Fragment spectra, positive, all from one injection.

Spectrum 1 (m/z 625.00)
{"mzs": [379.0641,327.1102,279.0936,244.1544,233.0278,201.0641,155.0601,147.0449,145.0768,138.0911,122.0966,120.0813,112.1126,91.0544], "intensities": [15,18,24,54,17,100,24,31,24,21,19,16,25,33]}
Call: Reads as inorganic or metal-containing ion. A better scan would help confirm this. Confidence 0.78. It comes off at 130 s.

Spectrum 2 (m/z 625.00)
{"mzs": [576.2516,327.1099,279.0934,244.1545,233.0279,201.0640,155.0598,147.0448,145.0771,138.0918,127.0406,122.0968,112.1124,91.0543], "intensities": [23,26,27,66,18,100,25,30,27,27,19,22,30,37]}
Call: Reads as inorganic or metal-containing ion. A better scan would help confirm this. Confidence 0.78. It comes off at 131 s.

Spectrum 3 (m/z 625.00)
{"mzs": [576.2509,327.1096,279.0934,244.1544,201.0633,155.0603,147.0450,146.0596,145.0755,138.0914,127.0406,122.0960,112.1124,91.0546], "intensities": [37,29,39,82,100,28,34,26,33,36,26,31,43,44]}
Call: Reads as inorganic or metal-containing ion. A better scan would help confirm this. Confidence 0.78. It comes off at 131 s.

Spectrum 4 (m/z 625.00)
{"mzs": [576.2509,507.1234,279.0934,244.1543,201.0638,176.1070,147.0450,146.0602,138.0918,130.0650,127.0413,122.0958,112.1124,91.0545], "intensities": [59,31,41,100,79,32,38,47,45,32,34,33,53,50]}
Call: Reads as inorganic or metal-containing ion. A better scan would help confirm this. Confidence 0.78. It comes off at 131 s.

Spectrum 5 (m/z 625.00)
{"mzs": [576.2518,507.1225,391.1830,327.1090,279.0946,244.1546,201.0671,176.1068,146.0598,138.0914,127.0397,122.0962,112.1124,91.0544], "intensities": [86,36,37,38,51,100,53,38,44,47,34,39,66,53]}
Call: Reads as inorganic or metal-containing ion. A better scan would help confirm this. Confidence 0.78. It comes off at 132 s.

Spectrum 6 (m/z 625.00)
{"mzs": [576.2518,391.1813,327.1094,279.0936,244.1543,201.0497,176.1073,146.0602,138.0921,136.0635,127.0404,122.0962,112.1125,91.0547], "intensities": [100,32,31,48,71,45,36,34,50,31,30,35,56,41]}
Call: Reads as inorganic or metal-containing ion. A better scan would help confirm this. Confidence 0.78. It comes off at 132 s.

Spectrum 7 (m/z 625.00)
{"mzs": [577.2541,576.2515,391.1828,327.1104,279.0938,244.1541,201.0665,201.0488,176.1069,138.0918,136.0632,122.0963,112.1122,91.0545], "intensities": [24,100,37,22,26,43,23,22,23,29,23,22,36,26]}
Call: Reads as inorganic or metal-containing ion. A better scan would help confirm this. Confidence 0.78. It comes off at 132 s.

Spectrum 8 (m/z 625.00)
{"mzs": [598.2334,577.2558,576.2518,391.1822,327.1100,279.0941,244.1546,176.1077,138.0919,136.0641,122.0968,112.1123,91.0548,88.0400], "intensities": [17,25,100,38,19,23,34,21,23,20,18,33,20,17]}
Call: Reads as inorganic or metal-containing ion. A better scan would help confirm this. Confidence 0.78. It comes off at 132 s.

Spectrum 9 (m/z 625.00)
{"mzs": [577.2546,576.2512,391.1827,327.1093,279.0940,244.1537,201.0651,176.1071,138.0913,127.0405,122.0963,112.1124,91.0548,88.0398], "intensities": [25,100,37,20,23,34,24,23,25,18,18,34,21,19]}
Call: Reads as inorganic or metal-containing ion. A better scan would help confirm this. Confidence 0.78. It comes off at 133 s.

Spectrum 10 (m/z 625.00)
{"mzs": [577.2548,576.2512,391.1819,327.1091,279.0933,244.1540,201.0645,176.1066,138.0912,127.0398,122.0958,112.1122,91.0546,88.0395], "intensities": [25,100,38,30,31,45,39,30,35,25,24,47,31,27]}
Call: Reads as inorganic or metal-containing ion. A better scan would help confirm this. Confidence 0.78. It comes off at 133 s.

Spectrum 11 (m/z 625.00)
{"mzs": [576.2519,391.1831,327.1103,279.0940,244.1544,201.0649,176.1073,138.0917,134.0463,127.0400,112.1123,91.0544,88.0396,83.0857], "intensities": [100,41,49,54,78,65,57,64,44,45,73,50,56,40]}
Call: Reads as inorganic or metal-containing ion. A better scan would help confirm this. Confidence 0.78. It comes off at 133 s.

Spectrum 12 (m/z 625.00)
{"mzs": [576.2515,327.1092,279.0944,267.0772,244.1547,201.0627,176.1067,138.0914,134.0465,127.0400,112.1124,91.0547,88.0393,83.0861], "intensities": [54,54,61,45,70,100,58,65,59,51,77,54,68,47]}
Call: Reads as inorganic or metal-containing ion. A better scan would help confirm this. Confidence 0.78. It comes off at 133 s.

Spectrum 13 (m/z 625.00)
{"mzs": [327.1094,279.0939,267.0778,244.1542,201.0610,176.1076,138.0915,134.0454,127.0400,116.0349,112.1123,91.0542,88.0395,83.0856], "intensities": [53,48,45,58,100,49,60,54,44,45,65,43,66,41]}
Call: Reads as inorganic or metal-containing ion. A better scan would help confirm this. Confidence 0.78. It comes off at 134 s.

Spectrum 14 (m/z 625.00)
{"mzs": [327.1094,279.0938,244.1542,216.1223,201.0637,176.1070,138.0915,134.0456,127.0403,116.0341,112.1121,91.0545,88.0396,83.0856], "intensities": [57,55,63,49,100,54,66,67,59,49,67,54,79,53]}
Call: Reads as inorganic or metal-containing ion. A better scan would help confirm this. Confidence 0.78. It comes off at 134 s.

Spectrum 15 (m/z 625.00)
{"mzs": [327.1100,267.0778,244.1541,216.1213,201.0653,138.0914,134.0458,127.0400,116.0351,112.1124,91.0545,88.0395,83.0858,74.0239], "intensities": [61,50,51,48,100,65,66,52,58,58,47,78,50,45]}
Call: Reads as inorganic or metal-containing ion. A better scan would help confirm this. Confidence 0.78. It comes off at 134 s.

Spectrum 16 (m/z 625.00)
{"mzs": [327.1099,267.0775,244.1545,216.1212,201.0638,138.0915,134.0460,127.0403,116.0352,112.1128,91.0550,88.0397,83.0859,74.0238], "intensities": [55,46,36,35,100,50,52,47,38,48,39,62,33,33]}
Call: Reads as inorganic or metal-containing ion. A better scan would help confirm this. Confidence 0.78. It comes off at 134 s.

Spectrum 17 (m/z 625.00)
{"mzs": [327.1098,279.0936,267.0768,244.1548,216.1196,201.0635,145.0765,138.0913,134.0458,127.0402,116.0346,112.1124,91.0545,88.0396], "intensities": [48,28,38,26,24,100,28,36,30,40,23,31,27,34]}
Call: Reads as inorganic or metal-containing ion. A better scan would help confirm this. Confidence 0.78. It comes off at 135 s.

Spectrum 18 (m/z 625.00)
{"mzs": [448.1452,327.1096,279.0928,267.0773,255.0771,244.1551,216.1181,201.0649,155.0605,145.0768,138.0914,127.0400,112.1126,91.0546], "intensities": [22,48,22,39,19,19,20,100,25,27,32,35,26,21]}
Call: Reads as inorganic or metal-containing ion. A better scan would help confirm this. Confidence 0.78. It comes off at 135 s.

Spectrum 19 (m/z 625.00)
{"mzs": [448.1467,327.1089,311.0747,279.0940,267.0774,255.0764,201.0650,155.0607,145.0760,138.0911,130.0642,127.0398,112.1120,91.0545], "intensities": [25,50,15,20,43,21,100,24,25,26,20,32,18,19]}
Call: Reads as inorganic or metal-containing ion. A better scan would help confirm this. Confidence 0.78. It comes off at 135 s.

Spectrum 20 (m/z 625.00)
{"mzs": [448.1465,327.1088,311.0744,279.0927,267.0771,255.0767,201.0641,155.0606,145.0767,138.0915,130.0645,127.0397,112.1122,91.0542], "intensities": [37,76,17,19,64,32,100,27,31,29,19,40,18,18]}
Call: Reads as inorganic or metal-containing ion. A better scan would help confirm this. Confidence 0.78. It comes off at 135 s.

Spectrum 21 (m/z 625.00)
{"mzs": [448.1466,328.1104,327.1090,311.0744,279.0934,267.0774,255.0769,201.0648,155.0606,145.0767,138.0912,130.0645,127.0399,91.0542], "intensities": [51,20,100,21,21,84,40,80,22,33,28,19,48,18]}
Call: Reads as inorganic or metal-containing ion. A better scan would help confirm this. Confidence 0.78. It comes off at 136 s.

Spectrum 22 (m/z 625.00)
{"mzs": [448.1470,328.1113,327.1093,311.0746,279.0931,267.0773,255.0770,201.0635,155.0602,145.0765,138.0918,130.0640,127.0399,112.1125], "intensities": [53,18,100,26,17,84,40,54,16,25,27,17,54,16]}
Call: Reads as inorganic or metal-containing ion. A better scan would help confirm this. Confidence 0.78. It comes off at 136 s.

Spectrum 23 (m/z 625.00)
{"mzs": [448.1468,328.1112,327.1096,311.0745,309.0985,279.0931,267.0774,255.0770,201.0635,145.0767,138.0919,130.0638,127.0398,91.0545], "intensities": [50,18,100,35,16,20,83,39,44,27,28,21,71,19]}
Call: Reads as inorganic or metal-containing ion. A better scan would help confirm this. Confidence 0.78. It comes off at 136 s.

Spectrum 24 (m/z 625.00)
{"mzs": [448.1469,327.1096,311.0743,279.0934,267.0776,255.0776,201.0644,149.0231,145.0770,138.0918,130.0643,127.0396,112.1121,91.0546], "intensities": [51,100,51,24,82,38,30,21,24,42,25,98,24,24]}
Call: Reads as inorganic or metal-containing ion. A better scan would help confirm this. Confidence 0.78. It comes off at 136 s.

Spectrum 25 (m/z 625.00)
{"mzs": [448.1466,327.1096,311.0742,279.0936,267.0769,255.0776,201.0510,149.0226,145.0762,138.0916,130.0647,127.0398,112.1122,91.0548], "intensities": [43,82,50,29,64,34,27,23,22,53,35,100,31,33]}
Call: Reads as inorganic or metal-containing ion. A better scan would help confirm this. Confidence 0.78. It comes off at 137 s.

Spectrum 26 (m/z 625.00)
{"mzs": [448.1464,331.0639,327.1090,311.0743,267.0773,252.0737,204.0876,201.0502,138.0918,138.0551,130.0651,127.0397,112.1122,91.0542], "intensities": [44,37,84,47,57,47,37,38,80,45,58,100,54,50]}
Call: Reads as inorganic or metal-containing ion. A better scan would help confirm this. Confidence 0.78. It comes off at 137 s.

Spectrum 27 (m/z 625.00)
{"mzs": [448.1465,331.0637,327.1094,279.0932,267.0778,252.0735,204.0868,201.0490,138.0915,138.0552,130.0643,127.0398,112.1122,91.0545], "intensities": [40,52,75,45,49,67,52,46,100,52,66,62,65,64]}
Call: Reads as inorganic or metal-containing ion. A better scan would help confirm this. Confidence 0.78. It comes off at 137 s.

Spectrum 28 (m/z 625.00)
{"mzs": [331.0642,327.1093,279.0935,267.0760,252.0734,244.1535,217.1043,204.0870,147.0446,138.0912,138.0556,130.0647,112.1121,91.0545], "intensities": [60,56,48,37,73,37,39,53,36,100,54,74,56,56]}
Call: Reads as inorganic or metal-containing ion. A better scan would help confirm this. Confidence 0.78. It comes off at 137 s.

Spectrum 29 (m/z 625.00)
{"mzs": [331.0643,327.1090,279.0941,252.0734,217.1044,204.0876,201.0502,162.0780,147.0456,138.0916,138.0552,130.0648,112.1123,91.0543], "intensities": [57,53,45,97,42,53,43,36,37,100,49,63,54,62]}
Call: Reads as inorganic or metal-containing ion. A better scan would help confirm this. Confidence 0.78. It comes off at 138 s.

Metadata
Source given for the study: cover crops
Study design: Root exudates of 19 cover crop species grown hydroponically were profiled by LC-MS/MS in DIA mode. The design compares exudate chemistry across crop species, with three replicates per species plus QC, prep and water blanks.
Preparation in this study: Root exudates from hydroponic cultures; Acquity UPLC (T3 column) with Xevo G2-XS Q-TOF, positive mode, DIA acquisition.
Material: root exudate
Method: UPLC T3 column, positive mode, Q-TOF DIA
Setting: hydroponic
Project: CoverCrop RootExudates LCMS/MS DIA
Keywords: cover crops, root exudates
